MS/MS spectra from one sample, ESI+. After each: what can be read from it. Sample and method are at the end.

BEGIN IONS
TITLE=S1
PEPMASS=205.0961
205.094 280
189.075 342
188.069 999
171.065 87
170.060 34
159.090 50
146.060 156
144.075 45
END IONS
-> [M+H]+ of C11H12N2O2, probably Tryptophan, NC(Cc1c[nH]c2ccccc12)C(=O)O. Likely class: Indoles and derivatives. Estimated probability 0.81. RT 78 s.
Peak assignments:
146.060 C9H8NO+ loss of C2H5NO
159.090 C10H11N2+ tryptophan immonium
188.069 C11H10NO2+ loss of NH3
Candidates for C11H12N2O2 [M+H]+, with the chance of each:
0.81 Tryptophan, NC(Cc1c[nH]c2ccccc12)C(=O)O
0.19 something else

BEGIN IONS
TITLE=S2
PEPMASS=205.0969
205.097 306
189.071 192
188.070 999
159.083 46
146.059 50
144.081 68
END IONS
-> [M+H]+ of C11H12N2O2, probably Tryptophan, NC(Cc1c[nH]c2ccccc12)C(=O)O. Likely class: Indoles and derivatives. Estimated probability 0.77. RT 71 s.
Peak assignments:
144.081 C10H10N+ loss of CH3NO2
146.059 C9H8NO+ loss of C2H5NO
188.070 C11H10NO2+ loss of NH3
205.097 C11H13N2O2+ precursor
Candidates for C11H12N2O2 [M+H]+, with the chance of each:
0.77 Tryptophan, NC(Cc1c[nH]c2ccccc12)C(=O)O
0.23 something else

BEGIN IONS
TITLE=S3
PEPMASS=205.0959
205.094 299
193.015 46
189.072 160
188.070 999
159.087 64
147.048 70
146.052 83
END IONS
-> C11H13N2O2+; most likely C11H12N2O2 as [M+H]+. No structure assigned. This scan alone may not settle the call. Estimated probability 0.92. RT 67 s.
Peak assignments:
188.070 C11H10NO2+ loss of NH3
Candidates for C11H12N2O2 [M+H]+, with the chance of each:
0.12 2-(1H-indol-3-ylmethylamino)acetic acid, O=C(O)CNCc1c[nH]c2ccccc12
0.12 Tryptophan, NC(Cc1c[nH]c2ccccc12)C(=O)O
0.07 Isotryptophan, NC(Cc1cc2ccccc2[nH]1)C(=O)O
0.69 something else

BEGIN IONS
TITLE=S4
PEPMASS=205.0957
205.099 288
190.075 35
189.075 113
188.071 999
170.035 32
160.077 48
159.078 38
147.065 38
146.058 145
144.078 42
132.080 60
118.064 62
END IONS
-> [M+H]+ of C11H12N2O2, probably Tryptophan, NC(Cc1c[nH]c2ccccc12)C(=O)O. Likely class: Indoles and derivatives. This scan alone may not settle the call. Estimated probability 0.72. RT 85 s.
Peak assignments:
118.064 C8H8N+ (*c1c[nH]c2ccccc12)
132.080 C9H10N+ (*Cc1c[nH]c2ccccc12)
146.058 C9H8NO+ loss of C2H5NO
188.071 C11H10NO2+ loss of NH3
Candidates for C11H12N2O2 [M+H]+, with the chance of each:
0.72 Tryptophan, NC(Cc1c[nH]c2ccccc12)C(=O)O
0.28 something else

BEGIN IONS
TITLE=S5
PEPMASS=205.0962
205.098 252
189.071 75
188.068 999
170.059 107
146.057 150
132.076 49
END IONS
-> [M+H]+ of C11H12N2O2, probably Tryptophan, NC(Cc1c[nH]c2ccccc12)C(=O)O. Likely class: Indoles and derivatives. Estimated probability 0.82. RT 73 s.
Peak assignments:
170.059 C11H8NO+ loss of H2O + NH3
188.068 C11H10NO2+ loss of NH3
205.098 C11H13N2O2+ precursor
Candidates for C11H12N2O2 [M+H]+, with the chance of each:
0.82 Tryptophan, NC(Cc1c[nH]c2ccccc12)C(=O)O
0.18 something else

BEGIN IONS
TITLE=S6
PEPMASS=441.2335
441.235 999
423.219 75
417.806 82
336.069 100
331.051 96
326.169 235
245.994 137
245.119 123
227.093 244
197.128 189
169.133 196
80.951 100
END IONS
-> Ion formula probably C20H33N4O7+. Estimated probability 0.58. RT 110 s.
Peak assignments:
169.133 C9H17N2O+
197.128 C10H17N2O2+
326.169 C15H24N3O5+
423.219 C20H31N4O6+ loss of H2O
441.235 C20H33N4O7+ precursor
Candidates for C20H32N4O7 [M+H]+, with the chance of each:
0.11 CC(C)C(NC(=O)C1CCCN1)C(=O)NC(C(=O)N1CCCC1C(=O)O)C(C)C(=O)O (in silico)
0.89 something else

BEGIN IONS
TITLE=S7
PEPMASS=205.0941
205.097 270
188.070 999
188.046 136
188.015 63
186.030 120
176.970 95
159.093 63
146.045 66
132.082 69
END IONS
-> Tentatively Tryptophan, NC(Cc1c[nH]c2ccccc12)C(=O)O (C11H12N2O2, [M+H]+). This scan alone may not settle the call. Estimated probability 0.64. RT 53 s.
Peak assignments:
188.070 C11H10NO2+ loss of NH3
205.097 C11H13N2O2+ precursor
Candidates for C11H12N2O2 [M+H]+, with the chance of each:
0.64 Tryptophan, NC(Cc1c[nH]c2ccccc12)C(=O)O
0.36 something else

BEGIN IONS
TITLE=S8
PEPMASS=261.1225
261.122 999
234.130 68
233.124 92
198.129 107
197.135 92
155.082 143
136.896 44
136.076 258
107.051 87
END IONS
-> Tentatively cyclo(tyrosyl-prolyl), O=C1NC(Cc2ccc(O)cc2)C(=O)N2CCCC12 or a related isomer (C14H16N2O3, [M+H]+). RT 110 s.

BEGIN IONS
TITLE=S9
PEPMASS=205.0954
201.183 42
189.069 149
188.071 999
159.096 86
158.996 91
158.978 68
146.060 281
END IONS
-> [M+H]+ of C11H12N2O2, probably Tryptophan, NC(Cc1c[nH]c2ccccc12)C(=O)O. Likely class: Indoles and derivatives. Estimated probability 0.80. RT 66 s.
Peak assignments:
146.060 C9H8NO+ loss of C2H5NO
188.071 C11H10NO2+ loss of NH3
Candidates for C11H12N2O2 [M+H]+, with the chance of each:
0.80 Tryptophan, NC(Cc1c[nH]c2ccccc12)C(=O)O
0.20 something else

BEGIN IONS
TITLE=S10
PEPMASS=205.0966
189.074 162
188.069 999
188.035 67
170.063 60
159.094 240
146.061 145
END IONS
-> [M+H]+ of C11H12N2O2, probably Tryptophan, NC(Cc1c[nH]c2ccccc12)C(=O)O. Likely class: Indoles and derivatives. This scan alone may not settle the call. Estimated probability 0.79. RT 70 s.
Peak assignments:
188.069 C11H10NO2+ loss of NH3
Candidates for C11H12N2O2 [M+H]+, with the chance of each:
0.79 Tryptophan, NC(Cc1c[nH]c2ccccc12)C(=O)O
0.21 something else

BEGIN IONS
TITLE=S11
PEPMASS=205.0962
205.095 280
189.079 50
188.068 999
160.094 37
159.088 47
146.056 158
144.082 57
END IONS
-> [M+H]+ of C11H12N2O2, probably Tryptophan, NC(Cc1c[nH]c2ccccc12)C(=O)O. Likely class: Indoles and derivatives. Estimated probability 0.78. RT 47 s.
Peak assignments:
188.068 C11H10NO2+ loss of NH3
205.095 C11H13N2O2+ precursor
Candidates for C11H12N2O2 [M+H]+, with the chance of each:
0.78 Tryptophan, NC(Cc1c[nH]c2ccccc12)C(=O)O
0.22 something else

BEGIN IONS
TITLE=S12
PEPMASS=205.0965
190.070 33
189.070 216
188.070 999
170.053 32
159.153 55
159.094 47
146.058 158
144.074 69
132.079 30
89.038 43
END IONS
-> [M+H]+ of C11H12N2O2, probably Tryptophan, NC(Cc1c[nH]c2ccccc12)C(=O)O. Likely class: Indoles and derivatives. Estimated probability 0.81. RT 76 s.
Peak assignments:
89.038 C7H5+
146.058 C9H8NO+ loss of C2H5NO
188.070 C11H10NO2+ loss of NH3
Candidates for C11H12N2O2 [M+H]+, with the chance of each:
0.81 Tryptophan, NC(Cc1c[nH]c2ccccc12)C(=O)O
0.19 something else

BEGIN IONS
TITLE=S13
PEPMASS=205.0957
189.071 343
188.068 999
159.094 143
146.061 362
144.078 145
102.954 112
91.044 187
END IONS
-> Ion formula probably C11H13N2O2+. This scan alone may not settle the call. RT 52 s.

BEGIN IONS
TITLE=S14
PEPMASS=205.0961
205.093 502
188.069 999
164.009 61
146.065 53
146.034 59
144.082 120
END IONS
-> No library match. Ranked ion formulas (unconfirmed): C9H12F3N2+ 0.51; C11H13N2O2+ 0.47. The first would be C9H11F3N2 as [M+H]+. Neutral losses: NH3 to 188.069. RT 57 s.

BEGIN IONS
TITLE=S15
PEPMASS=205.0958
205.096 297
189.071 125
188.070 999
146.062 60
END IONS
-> [M+H]+ of C11H12N2O2, probably Tryptophan, NC(Cc1c[nH]c2ccccc12)C(=O)O. Likely class: Indoles and derivatives. Estimated probability 0.82. RT 80 s.
Peak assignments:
188.070 C11H10NO2+ loss of NH3
205.096 C11H13N2O2+ precursor
Candidates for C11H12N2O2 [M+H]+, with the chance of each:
0.82 Tryptophan, NC(Cc1c[nH]c2ccccc12)C(=O)O
0.18 something else

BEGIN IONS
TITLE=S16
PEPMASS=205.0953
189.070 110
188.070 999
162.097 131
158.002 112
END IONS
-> Ion formula probably C11H13N2O2+. Estimated probability 0.74. RT 88 s.
Peak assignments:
188.070 C11H10NO2+ loss of NH3

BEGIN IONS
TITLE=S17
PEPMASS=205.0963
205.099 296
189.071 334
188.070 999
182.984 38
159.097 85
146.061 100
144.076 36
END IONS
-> Tentatively Tryptophan, NC(Cc1c[nH]c2ccccc12)C(=O)O (C11H12N2O2, [M+H]+). Likely class: Indoles and derivatives. This scan alone may not settle the call. Estimated probability 0.70. RT 68 s.
Peak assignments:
188.070 C11H10NO2+ loss of NH3
205.099 C11H13N2O2+ precursor
Candidates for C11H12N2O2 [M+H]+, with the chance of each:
0.70 Tryptophan, NC(Cc1c[nH]c2ccccc12)C(=O)O
0.04 2-(1H-indol-3-ylmethylamino)acetic acid, O=C(O)CNCc1c[nH]c2ccccc12
0.26 something else

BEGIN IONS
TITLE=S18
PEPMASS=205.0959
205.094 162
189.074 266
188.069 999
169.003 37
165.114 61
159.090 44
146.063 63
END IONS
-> [M+H]+ of C11H12N2O2, probably Tryptophan, NC(Cc1c[nH]c2ccccc12)C(=O)O. Likely class: Indoles and derivatives. Estimated probability 0.78. RT 66 s.
Peak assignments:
159.090 C10H11N2+ tryptophan immonium
188.069 C11H10NO2+ loss of NH3
Candidates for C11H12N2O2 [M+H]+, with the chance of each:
0.78 Tryptophan, NC(Cc1c[nH]c2ccccc12)C(=O)O
0.22 something else

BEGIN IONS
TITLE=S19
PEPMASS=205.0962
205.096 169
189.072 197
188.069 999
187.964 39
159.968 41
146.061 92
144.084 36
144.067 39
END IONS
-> [M+H]+ of C11H12N2O2, probably Tryptophan, NC(Cc1c[nH]c2ccccc12)C(=O)O. Likely class: Indoles and derivatives. Estimated probability 0.77. RT 72 s.
Peak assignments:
146.061 C9H8NO+ loss of C2H5NO
188.069 C11H10NO2+ loss of NH3
205.096 C11H13N2O2+ precursor
Candidates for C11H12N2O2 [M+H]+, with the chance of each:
0.77 Tryptophan, NC(Cc1c[nH]c2ccccc12)C(=O)O
0.23 something else

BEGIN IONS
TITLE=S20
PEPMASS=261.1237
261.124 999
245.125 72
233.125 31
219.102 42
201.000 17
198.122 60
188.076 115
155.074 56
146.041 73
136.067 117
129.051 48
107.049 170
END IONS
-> Ion formula C14H17N2O3+; adduct and structure open. This scan alone may not settle the call. RT 110 s.

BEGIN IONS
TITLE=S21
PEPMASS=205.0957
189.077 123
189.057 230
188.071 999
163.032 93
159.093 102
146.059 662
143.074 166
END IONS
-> [M+H]+ of C11H12N2O2, probably Tryptophan, NC(Cc1c[nH]c2ccccc12)C(=O)O. Likely class: Indoles and derivatives. Estimated probability 0.81. RT 48 s.
Peak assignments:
146.059 C9H8NO+ loss of C2H5NO
159.093 C10H11N2+ tryptophan immonium
188.071 C11H10NO2+ loss of NH3
Candidates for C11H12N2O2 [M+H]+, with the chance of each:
0.81 Tryptophan, NC(Cc1c[nH]c2ccccc12)C(=O)O
0.19 something else

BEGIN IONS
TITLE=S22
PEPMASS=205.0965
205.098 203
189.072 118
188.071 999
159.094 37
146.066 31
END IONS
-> [M+H]+ of C11H12N2O2, probably Tryptophan, NC(Cc1c[nH]c2ccccc12)C(=O)O. Likely class: Indoles and derivatives. Estimated probability 0.78. RT 83 s.
Peak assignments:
188.071 C11H10NO2+ loss of NH3
205.098 C11H13N2O2+ precursor
Candidates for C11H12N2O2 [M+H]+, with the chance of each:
0.78 Tryptophan, NC(Cc1c[nH]c2ccccc12)C(=O)O
0.22 something else

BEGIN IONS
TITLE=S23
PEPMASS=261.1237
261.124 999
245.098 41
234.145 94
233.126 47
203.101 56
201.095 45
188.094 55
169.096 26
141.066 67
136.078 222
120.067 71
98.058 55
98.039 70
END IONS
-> Ion formula C14H17N2O3+; adduct and structure open. This scan alone may not settle the call. RT 108 s.

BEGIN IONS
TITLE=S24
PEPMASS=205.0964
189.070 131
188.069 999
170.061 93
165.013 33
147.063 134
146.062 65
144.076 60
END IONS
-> [M+H]+ of C11H12N2O2, probably Tryptophan, NC(Cc1c[nH]c2ccccc12)C(=O)O. Likely class: Indoles and derivatives. This scan alone may not settle the call. Estimated probability 0.79. RT 72 s.
Peak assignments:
170.061 C11H8NO+ loss of H2O + NH3
188.069 C11H10NO2+ loss of NH3
Candidates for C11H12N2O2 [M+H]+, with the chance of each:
0.79 Tryptophan, NC(Cc1c[nH]c2ccccc12)C(=O)O
0.21 something else

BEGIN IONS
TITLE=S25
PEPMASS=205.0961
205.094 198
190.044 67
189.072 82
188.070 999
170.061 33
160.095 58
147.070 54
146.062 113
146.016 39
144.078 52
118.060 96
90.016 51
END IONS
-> [M+H]+ of C11H12N2O2, probably Tryptophan, NC(Cc1c[nH]c2ccccc12)C(=O)O. Likely class: Indoles and derivatives. This scan alone may not settle the call. Estimated probability 0.72. RT 69 s.
Peak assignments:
188.070 C11H10NO2+ loss of NH3
Candidates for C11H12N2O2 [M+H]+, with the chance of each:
0.72 Tryptophan, NC(Cc1c[nH]c2ccccc12)C(=O)O
0.28 something else

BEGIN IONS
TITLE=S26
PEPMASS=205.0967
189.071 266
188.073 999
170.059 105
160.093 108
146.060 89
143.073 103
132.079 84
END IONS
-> Ion formula C11H13N2O2+; adduct and structure open. This scan alone may not settle the call. RT 64 s.

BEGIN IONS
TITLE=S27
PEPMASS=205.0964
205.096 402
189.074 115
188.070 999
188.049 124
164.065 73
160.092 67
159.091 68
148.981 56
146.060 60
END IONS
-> [M+H]+ of C11H12N2O2, probably Tryptophan, NC(Cc1c[nH]c2ccccc12)C(=O)O. Likely class: Indoles and derivatives. Estimated probability 0.76. RT 62 s.
Peak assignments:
146.060 C9H8NO+ loss of C2H5NO
159.091 C10H11N2+ tryptophan immonium
188.070 C11H10NO2+ loss of NH3
205.096 C11H13N2O2+ precursor
Candidates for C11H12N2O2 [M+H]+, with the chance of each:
0.76 Tryptophan, NC(Cc1c[nH]c2ccccc12)C(=O)O
0.24 something else

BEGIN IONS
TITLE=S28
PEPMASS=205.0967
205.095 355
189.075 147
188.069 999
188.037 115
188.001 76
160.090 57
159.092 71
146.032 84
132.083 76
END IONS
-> C11H13N2O2+; most likely C11H12N2O2 as [M+H]+. No structure assigned. This scan alone may not settle the call. Estimated probability 0.73. RT 87 s.
Peak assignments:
159.092 C10H11N2+ loss of CH2O2
188.069 C11H10NO2+ loss of NH3
205.095 C11H13N2O2+ precursor
Candidates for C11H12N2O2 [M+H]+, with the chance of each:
0.32 Tryptophan, NC(Cc1c[nH]c2ccccc12)C(=O)O
0.68 something else

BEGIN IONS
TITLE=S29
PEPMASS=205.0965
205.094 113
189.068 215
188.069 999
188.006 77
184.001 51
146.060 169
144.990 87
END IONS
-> [M+H]+ of C11H12N2O2, probably Tryptophan, NC(Cc1c[nH]c2ccccc12)C(=O)O. Likely class: Indoles and derivatives. Estimated probability 0.77. RT 60 s.
Peak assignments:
146.060 C9H8NO+ loss of C2H5NO
188.069 C11H10NO2+ loss of NH3
Candidates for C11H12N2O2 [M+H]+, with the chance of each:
0.77 Tryptophan, NC(Cc1c[nH]c2ccccc12)C(=O)O
0.23 something else

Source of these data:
Organism: Staphylococcus aureus
Instrument: maXis
Clinical group: atopic dermatitis
Extract: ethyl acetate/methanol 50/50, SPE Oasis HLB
Material: bacterial isolate extract
Dataset: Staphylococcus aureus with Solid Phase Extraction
